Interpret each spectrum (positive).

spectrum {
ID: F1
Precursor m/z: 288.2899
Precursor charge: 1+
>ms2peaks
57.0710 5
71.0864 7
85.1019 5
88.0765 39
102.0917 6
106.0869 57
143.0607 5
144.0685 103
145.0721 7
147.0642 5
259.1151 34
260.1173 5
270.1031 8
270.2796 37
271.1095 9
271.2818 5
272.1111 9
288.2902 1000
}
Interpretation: Mass differences fit H2O to 270.2796. By mass alone: 106.0869 C4H12NO2+, 102.0917 C5H12NO+, 85.1019 C6H13+. RT = 587 s

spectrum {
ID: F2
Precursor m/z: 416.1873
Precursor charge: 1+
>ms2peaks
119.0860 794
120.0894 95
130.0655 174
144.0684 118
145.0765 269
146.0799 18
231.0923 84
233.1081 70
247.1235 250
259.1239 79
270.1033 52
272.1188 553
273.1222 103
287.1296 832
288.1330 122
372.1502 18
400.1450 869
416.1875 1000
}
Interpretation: By mass alone: 145.0765 C9H9N2+, 130.0655 C9H8N+, 119.0860 C9H11+. RT = 589 s

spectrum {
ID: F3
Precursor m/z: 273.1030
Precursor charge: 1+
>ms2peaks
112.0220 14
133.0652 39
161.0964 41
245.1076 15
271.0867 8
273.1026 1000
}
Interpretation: Composition C18H13N2O+; not identified further. This scan alone may not settle the call. RT = 594 s

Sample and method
Organism: Homo sapiens
MS platform: Q Exactive
Study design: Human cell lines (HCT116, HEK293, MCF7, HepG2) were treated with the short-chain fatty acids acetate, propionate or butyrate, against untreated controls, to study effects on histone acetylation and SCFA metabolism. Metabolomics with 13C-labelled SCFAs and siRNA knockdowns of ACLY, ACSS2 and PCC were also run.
Material: cultured cells
Treatment: untreated
Time: 1 h
Title: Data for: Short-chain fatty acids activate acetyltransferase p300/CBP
